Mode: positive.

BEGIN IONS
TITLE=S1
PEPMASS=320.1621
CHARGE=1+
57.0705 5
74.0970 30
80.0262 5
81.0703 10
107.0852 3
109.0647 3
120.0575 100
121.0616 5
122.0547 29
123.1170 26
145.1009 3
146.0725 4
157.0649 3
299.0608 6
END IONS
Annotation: Low-mass fragments fit 123.1170 C9H15+, 81.0703 C6H9+. No confident formula. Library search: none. Eluted at 1.5 min.

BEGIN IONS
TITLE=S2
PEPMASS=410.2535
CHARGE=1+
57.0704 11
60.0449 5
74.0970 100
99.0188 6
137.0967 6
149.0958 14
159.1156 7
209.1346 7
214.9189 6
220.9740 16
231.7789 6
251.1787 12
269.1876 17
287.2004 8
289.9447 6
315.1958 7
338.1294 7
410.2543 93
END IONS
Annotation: Low-mass fragments fit 137.0967 C9H13O+, 99.0188 C3H3N2O2+, 60.0449 C2H6NO+. No confident formula. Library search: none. Eluted at 1.6 min.

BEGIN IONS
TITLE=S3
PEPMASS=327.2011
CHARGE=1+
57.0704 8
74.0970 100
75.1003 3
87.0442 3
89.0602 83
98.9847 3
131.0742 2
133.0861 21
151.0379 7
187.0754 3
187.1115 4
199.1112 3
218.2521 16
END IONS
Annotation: Composition C14H31O8+; not identified further. Much of the strong signal is not assigned to this ion. Eluted at 1.6 min.

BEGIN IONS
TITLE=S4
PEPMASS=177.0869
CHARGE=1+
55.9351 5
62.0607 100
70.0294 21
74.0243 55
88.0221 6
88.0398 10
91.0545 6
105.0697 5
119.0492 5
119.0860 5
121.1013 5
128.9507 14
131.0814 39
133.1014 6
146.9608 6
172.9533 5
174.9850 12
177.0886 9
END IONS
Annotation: C6H13N2O4+; most likely C6H12N2O4 as [M+H]+. No structure assigned. Class: Carboxylic acids and derivatives. (p = 0.85). Eluted at 1.7 min.
Assigned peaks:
  62.0607: C2H8NO+
  70.0294: C3H4NO+
  74.0243: C2H4NO2+
  88.0398: C3H6NO2+ (C3H7NO2 lost)
  177.0886: C6H13N2O4+ (precursor)

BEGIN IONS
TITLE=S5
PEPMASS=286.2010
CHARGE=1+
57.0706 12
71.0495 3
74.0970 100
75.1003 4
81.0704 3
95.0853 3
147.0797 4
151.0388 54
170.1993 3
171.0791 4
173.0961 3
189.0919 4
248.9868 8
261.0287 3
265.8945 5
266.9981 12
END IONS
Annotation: Ion formula probably C15H28NO4+. (p = 0.81). Eluted at 1.7 min.
Assigned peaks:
  57.0706: C4H9+
  74.0970: C4H12N+
  151.0388: C8H7O3+

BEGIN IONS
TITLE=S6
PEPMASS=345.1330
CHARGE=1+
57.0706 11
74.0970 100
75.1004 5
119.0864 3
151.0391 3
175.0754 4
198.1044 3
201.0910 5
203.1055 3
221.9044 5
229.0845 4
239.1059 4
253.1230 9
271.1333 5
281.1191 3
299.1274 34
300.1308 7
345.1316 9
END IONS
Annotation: C19H21O6+; most likely C19H20O6 as [M+H]+. No structure assigned. Much of the strong signal is not assigned to this ion. Eluted at 1.8 min.

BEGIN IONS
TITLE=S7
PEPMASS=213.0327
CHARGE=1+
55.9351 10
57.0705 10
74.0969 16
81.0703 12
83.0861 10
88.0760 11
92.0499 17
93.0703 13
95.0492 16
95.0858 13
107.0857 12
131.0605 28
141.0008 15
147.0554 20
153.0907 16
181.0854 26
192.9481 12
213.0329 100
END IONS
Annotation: Ion formula probably C8H9N2O3S+. Eluted at 1.8 min.

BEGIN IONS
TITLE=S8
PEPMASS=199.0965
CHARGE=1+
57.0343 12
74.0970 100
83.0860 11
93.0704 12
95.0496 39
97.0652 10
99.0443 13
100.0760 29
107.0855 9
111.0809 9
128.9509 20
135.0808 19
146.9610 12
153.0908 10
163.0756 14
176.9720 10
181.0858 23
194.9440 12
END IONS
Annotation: Composition C10H15O4+; not identified further. Eluted at 1.8 min.

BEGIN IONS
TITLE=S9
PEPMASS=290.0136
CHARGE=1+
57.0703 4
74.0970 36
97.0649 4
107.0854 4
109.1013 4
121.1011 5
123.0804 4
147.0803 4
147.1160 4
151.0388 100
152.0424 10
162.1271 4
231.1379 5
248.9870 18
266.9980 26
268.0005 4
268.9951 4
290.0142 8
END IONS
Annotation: Low-mass fragments fit 74.0970 C4H12N+. Candidate ion formulas, none certain: C9H13BrN3O3+ (59% of fragment height). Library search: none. Eluted at 1.8 min.

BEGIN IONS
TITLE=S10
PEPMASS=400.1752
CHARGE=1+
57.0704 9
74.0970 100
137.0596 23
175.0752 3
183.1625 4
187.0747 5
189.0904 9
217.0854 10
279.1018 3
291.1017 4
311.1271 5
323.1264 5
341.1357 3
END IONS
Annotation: Ion formula probably C22H26NO6+. (p = 0.63). Eluted at 1.8 min.
Assigned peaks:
  57.0704: C4H9+
  74.0970: C4H12N+
  137.0596: C8H9O2+
  187.0747: C12H11O2+
  189.0904: C12H13O2+
  217.0854: C13H13O3+
  311.1271: C19H19O4+ (C3H7NO2 lost)

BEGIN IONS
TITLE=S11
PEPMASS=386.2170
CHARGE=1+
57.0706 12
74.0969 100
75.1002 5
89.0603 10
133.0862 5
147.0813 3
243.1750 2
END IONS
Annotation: Low-mass fragments fit 74.0969 C4H12N+. Candidate ion formulas, none certain: C19H32NO7+ (51% of fragment height). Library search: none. Eluted at 2.0 min.

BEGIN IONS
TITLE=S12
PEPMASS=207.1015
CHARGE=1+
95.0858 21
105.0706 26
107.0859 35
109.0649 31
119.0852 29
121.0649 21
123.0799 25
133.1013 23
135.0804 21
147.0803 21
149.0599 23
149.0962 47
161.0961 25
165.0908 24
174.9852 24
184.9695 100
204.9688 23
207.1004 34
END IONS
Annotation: Composition C12H15O3+; not identified further. (p = 1.00). Eluted at 2.1 min.
Assigned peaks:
  95.0858: C7H11+
  105.0706: C8H9+
  107.0859: C8H11+
  109.0649: C7H9O+ (C5H6O2 lost)
  119.0852: C9H11+ (C3H4O3 lost)
  121.0649: C8H9O+ (C4H6O2 lost)
  123.0799: C8H11O+ (C4H4O2 lost)
  135.0804: C9H11O+ (C3H4O2 lost)
  149.0599: C9H9O2+ (C3H6O lost)
  161.0961: C11H13O+ (CH2O2 lost)
  165.0908: C10H13O2+ (C2H2O lost)
  207.1004: C12H15O3+ (precursor)

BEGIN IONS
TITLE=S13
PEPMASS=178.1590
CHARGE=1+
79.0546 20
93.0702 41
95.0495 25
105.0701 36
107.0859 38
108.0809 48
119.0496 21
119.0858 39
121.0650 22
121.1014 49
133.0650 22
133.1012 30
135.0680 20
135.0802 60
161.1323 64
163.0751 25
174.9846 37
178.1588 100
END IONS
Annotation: C12H20N+; most likely C12H19N as [M+H]+. No structure assigned. Much of the strong signal is not assigned to this ion. Eluted at 2.1 min.

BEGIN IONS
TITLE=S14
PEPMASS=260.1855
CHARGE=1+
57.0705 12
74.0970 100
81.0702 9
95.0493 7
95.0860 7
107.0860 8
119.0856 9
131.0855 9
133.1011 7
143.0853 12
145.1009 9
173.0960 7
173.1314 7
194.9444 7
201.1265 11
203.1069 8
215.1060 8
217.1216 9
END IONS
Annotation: Ion formula probably C13H26NO4+. (p = 0.82). Eluted at 2.1 min.
Assigned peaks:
  57.0705: C4H9+
  74.0970: C4H12N+
  81.0702: C6H9+
  95.0493: C6H7O+
  95.0860: C7H11+
  107.0860: C8H11+
  119.0856: C9H11+
  143.0853: C11H11+

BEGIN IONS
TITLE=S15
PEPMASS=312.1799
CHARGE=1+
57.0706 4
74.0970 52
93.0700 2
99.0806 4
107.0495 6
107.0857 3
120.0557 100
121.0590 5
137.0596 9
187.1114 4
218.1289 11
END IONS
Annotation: Ion formula probably C16H26NO5+. A better scan would help confirm this. Eluted at 2.3 min.

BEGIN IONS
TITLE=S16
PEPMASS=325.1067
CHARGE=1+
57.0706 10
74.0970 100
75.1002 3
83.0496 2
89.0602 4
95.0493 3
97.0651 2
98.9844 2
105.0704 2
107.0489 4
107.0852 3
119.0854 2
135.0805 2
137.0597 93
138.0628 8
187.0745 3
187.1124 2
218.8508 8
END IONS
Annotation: Ion formula probably C19H17O5+. (p = 0.51). Eluted at 2.3 min.
Assigned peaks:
  57.0706: C4H9+
  107.0489: C7H7O+
  137.0597: C8H9O2+

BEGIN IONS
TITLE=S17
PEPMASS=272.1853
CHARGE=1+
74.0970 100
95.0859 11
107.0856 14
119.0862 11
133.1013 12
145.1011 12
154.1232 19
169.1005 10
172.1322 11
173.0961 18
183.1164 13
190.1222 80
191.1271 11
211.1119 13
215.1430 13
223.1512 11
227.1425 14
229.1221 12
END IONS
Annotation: Ion formula probably C14H26NO4+. (p = 0.63). Eluted at 2.3 min.
Assigned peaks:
  74.0970: C4H12N+
  95.0859: C7H11+
  107.0856: C8H11+
  119.0862: C9H11+
  154.1232: C9H16NO+
  169.1005: C13H13+
  173.0961: C12H13O+ (C2H13NO3 lost)
  183.1164: C14H15+ (H11NO4 lost)
  190.1222: C12H16NO+ (C2H10O3 lost)

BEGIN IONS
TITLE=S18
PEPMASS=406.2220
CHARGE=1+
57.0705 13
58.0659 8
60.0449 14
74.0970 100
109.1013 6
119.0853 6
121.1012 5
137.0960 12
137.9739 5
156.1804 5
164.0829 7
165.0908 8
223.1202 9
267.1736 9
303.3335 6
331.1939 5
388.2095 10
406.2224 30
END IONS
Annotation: Ion formula probably C22H32NO6+. (p = 0.70). Eluted at 2.3 min.
Assigned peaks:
  57.0705: C4H9+
  58.0659: C3H8N+
  60.0449: C2H6NO+
  74.0970: C4H12N+
  109.1013: C8H13+
  119.0853: C9H11+
  137.0960: C9H13O+
  165.0908: C10H13O2+
  267.1736: C19H23O+
  406.2224: C22H32NO6+ (precursor)

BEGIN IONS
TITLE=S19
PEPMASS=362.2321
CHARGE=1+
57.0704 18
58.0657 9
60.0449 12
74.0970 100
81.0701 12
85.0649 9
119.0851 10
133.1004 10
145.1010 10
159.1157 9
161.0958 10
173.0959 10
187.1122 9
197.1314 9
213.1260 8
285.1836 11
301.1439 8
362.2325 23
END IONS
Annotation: Ion formula probably C21H32NO4+. (p = 0.84). Eluted at 2.4 min.
Assigned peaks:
  57.0704: C4H9+
  81.0701: C6H9+
  85.0649: C5H9O+
  119.0851: C9H11+
  161.0958: C11H13O+
  173.0959: C12H13O+
  187.1122: C13H15O+
  362.2325: C21H32NO4+ (precursor)

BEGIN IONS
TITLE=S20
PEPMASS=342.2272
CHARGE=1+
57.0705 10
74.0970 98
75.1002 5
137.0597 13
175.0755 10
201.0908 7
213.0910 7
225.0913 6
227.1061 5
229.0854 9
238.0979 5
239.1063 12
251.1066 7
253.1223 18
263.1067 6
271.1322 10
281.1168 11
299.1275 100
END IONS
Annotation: Ion formula probably C18H32NO5+. A better scan would help confirm this. Much of the strong signal is not assigned to this ion. Eluted at 2.4 min.

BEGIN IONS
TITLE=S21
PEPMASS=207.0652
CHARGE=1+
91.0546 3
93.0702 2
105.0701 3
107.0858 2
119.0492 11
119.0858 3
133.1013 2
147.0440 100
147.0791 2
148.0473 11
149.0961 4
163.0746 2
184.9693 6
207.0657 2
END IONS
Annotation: C11H11O4+; most likely C11H10O4 as [M+H]+. No structure assigned. (p = 0.83). Eluted at 2.4 min.
Assigned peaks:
  119.0492: C8H7O+ (C3H4O3 lost)
  147.0440: C9H7O2+ (C2H4O2 lost)
  207.0657: C11H11O4+ (precursor)

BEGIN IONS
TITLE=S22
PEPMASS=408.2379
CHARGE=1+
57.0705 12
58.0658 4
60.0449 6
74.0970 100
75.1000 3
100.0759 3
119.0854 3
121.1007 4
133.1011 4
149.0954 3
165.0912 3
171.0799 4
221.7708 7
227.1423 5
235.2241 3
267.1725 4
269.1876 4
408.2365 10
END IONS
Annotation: Ion formula probably C22H34NO6+. (p = 0.61). Eluted at 2.4 min.
Assigned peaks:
  57.0705: C4H9+
  60.0449: C2H6NO+
  74.0970: C4H12N+
  171.0799: C12H11O+
  227.1423: C16H19O+
  408.2365: C22H34NO6+ (precursor)

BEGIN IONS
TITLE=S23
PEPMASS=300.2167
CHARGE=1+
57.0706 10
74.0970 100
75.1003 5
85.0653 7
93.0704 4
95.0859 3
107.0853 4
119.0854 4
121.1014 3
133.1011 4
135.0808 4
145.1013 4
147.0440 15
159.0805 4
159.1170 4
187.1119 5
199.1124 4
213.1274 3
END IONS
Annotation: C16H30NO4+; most likely C16H29NO4 as [M+H]+. No structure assigned. (p = 0.73). Eluted at 2.5 min.
Assigned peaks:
  57.0706: C4H9+
  74.0970: C4H12N+
  85.0653: C5H9O+
  93.0704: C7H9+
  135.0808: C9H11O+
  147.0440: C9H7O2+
  187.1119: C13H15O+

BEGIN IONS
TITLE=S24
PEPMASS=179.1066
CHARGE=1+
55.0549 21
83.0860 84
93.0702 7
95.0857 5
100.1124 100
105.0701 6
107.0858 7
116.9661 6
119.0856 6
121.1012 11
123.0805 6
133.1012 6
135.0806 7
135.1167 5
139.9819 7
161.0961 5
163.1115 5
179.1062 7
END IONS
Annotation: Composition C11H15O2+; not identified further. (p = 1.00). Eluted at 2.5 min.
Assigned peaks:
  55.0549: C4H7+
  83.0860: C6H11+ (C5H4O2 lost)
  93.0702: C7H9+ (C4H6O2 lost)
  95.0857: C7H11+ (C4H4O2 lost)
  105.0701: C8H9+ (C3H6O2 lost)
  107.0858: C8H11+ (C3H4O2 lost)
  119.0856: C9H11+ (C2H4O2 lost)
  123.0805: C8H11O+ (C3H4O lost)
  135.0806: C9H11O+ (C2H4O lost)
  161.0961: C11H13O+ (H2O lost)
  179.1062: C11H15O2+ (precursor)

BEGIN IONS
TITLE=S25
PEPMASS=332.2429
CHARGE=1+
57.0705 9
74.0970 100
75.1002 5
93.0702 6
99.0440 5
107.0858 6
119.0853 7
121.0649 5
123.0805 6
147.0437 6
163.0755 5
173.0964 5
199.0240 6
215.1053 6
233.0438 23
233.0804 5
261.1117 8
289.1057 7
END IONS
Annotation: Ion formula probably C17H34NO5+. (p = 0.60). Eluted at 2.5 min.
Assigned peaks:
  57.0705: C4H9+
  74.0970: C4H12N+
  93.0702: C7H9+
  99.0440: C5H7O2+
  107.0858: C8H11+
  119.0853: C9H11+
  121.0649: C8H9O+
  123.0805: C8H11O+
  147.0437: C9H7O2+
  163.0755: C10H11O2+
  173.0964: C12H13O+

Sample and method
Source given for the study: environmental samples
Acquired on: Q Exactive HF
Preparation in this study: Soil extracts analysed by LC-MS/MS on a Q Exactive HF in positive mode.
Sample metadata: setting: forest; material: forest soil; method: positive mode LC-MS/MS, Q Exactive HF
Project: Tuebingen Forest Soil Meta-Metabolome
